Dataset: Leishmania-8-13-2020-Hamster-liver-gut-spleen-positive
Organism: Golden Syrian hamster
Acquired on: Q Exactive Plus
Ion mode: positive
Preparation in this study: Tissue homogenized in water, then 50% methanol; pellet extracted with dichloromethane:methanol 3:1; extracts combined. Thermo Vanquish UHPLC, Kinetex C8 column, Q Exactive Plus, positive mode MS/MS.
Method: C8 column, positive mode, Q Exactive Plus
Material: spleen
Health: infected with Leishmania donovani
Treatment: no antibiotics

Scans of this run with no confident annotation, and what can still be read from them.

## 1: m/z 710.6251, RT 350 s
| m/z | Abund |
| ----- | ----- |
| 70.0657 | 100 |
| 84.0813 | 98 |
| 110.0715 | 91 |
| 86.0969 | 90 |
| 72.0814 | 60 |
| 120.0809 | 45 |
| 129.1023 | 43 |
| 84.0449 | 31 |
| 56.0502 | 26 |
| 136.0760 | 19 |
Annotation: By mass alone: 120.0809 C8H10N+, 110.0715 C5H8N3+, 86.0969 C5H12N+, 84.0813 C5H10N+, 84.0449 C4H6NO+, 72.0814 C4H10N+, 70.0657 C4H8N+, 56.0502 C3H6N+.

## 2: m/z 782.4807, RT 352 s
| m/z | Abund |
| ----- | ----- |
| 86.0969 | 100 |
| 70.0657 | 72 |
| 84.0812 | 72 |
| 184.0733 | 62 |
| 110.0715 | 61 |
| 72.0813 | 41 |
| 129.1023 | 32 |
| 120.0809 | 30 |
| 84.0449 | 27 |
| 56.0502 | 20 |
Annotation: By mass alone: 120.0809 C8H10N+, 110.0715 C5H8N3+, 86.0969 C5H12N+, 84.0812 C5H10N+, 84.0449 C4H6NO+, 72.0813 C4H10N+, 70.0657 C4H8N+, 56.0502 C3H6N+.

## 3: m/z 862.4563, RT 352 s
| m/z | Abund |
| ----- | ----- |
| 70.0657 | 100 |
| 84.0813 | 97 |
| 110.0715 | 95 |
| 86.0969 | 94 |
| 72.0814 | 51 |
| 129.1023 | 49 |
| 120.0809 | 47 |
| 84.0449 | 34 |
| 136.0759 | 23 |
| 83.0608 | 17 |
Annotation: By mass alone: 120.0809 C8H10N+, 110.0715 C5H8N3+, 86.0969 C5H12N+, 84.0813 C5H10N+, 84.0449 C4H6NO+, 83.0608 C4H7N2+, 72.0814 C4H10N+, 70.0657 C4H8N+.

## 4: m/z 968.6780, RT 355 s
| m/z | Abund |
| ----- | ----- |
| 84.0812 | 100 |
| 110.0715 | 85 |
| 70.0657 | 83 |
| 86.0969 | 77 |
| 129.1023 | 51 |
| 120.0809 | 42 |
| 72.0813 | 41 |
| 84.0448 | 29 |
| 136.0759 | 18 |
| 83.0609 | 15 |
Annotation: By mass alone: 120.0809 C8H10N+, 110.0715 C5H8N3+, 86.0969 C5H12N+, 84.0812 C5H10N+, 84.0448 C4H6NO+, 83.0609 C4H7N2+, 72.0813 C4H10N+, 70.0657 C4H8N+.

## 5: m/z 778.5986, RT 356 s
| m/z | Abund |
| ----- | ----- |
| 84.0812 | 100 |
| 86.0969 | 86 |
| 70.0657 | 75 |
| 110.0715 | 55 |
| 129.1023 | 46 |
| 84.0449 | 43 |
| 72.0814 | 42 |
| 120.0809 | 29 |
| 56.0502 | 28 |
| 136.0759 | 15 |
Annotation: By mass alone: 120.0809 C8H10N+, 110.0715 C5H8N3+, 86.0969 C5H12N+, 84.0812 C5H10N+, 84.0449 C4H6NO+, 72.0814 C4H10N+, 70.0657 C4H8N+, 56.0502 C3H6N+.

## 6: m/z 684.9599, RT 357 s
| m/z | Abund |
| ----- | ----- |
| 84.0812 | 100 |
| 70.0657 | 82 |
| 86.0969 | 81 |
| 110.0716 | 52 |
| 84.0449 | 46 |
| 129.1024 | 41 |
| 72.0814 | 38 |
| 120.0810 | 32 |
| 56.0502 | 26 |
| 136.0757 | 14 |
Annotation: By mass alone: 120.0810 C8H10N+, 110.0716 C5H8N3+, 86.0969 C5H12N+, 84.0812 C5H10N+, 84.0449 C4H6NO+, 72.0814 C4H10N+, 70.0657 C4H8N+, 56.0502 C3H6N+.

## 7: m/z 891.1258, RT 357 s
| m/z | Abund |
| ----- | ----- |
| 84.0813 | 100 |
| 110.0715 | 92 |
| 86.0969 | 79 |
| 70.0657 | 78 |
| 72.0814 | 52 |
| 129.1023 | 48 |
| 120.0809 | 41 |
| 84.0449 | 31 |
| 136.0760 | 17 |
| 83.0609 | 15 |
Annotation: By mass alone: 120.0809 C8H10N+, 110.0715 C5H8N3+, 86.0969 C5H12N+, 84.0813 C5H10N+, 84.0449 C4H6NO+, 83.0609 C4H7N2+, 72.0814 C4H10N+, 70.0657 C4H8N+.

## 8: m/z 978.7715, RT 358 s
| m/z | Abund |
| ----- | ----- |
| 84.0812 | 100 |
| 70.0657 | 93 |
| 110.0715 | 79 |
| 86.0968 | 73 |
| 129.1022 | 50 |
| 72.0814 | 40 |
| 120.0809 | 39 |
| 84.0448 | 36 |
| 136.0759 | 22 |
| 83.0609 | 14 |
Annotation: By mass alone: 120.0809 C8H10N+, 110.0715 C5H8N3+, 86.0968 C5H12N+, 84.0812 C5H10N+, 84.0448 C4H6NO+, 83.0609 C4H7N2+, 72.0814 C4H10N+, 70.0657 C4H8N+.

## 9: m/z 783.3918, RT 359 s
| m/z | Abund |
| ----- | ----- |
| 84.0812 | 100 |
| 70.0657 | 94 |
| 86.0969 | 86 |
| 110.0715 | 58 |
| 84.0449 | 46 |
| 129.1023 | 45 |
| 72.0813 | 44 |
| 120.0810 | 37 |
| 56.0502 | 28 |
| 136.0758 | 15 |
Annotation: By mass alone: 120.0810 C8H10N+, 110.0715 C5H8N3+, 86.0969 C5H12N+, 84.0812 C5H10N+, 84.0449 C4H6NO+, 72.0813 C4H10N+, 70.0657 C4H8N+, 56.0502 C3H6N+.

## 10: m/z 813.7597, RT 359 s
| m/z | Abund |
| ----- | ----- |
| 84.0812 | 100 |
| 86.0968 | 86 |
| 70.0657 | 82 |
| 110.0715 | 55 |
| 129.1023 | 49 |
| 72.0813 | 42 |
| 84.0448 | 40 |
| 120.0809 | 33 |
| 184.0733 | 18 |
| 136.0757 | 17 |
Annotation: By mass alone: 120.0809 C8H10N+, 110.0715 C5H8N3+, 86.0968 C5H12N+, 84.0812 C5H10N+, 84.0448 C4H6NO+, 72.0813 C4H10N+, 70.0657 C4H8N+.

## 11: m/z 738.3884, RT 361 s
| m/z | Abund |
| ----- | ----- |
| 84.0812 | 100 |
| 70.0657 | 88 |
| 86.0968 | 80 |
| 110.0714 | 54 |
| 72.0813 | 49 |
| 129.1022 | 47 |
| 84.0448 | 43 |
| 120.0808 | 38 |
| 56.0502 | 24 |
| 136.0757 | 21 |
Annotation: By mass alone: 120.0808 C8H10N+, 110.0714 C5H8N3+, 86.0968 C5H12N+, 84.0812 C5H10N+, 84.0448 C4H6NO+, 72.0813 C4H10N+, 70.0657 C4H8N+, 56.0502 C3H6N+.

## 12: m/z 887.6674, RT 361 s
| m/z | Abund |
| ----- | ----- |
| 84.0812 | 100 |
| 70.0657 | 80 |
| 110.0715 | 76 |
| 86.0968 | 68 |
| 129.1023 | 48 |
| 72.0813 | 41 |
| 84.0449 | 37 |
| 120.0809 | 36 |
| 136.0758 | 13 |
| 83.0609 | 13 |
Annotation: By mass alone: 120.0809 C8H10N+, 110.0715 C5H8N3+, 86.0968 C5H12N+, 84.0812 C5H10N+, 84.0449 C4H6NO+, 83.0609 C4H7N2+, 72.0813 C4H10N+, 70.0657 C4H8N+.

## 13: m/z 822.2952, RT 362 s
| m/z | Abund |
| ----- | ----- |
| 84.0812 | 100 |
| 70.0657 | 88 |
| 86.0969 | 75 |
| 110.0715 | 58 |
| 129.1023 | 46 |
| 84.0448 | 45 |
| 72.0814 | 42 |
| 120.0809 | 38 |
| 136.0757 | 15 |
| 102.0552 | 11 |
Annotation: By mass alone: 120.0809 C8H10N+, 110.0715 C5H8N3+, 102.0552 C4H8NO2+, 86.0969 C5H12N+, 84.0812 C5H10N+, 84.0448 C4H6NO+, 72.0814 C4H10N+, 70.0657 C4H8N+.

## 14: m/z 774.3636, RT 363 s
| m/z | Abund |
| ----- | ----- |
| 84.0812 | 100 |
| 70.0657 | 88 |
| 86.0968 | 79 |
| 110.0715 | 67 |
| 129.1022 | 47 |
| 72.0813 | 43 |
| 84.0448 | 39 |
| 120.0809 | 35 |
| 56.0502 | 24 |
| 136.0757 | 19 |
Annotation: By mass alone: 120.0809 C8H10N+, 110.0715 C5H8N3+, 86.0968 C5H12N+, 84.0812 C5H10N+, 84.0448 C4H6NO+, 72.0813 C4H10N+, 70.0657 C4H8N+, 56.0502 C3H6N+.

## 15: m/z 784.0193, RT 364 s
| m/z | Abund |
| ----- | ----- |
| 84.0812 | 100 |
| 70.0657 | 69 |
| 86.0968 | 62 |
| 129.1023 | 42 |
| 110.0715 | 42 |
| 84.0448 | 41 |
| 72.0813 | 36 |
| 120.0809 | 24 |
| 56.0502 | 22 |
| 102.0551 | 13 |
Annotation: By mass alone: 120.0809 C8H10N+, 110.0715 C5H8N3+, 102.0551 C4H8NO2+, 86.0968 C5H12N+, 84.0812 C5H10N+, 84.0448 C4H6NO+, 72.0813 C4H10N+, 70.0657 C4H8N+, 56.0502 C3H6N+.
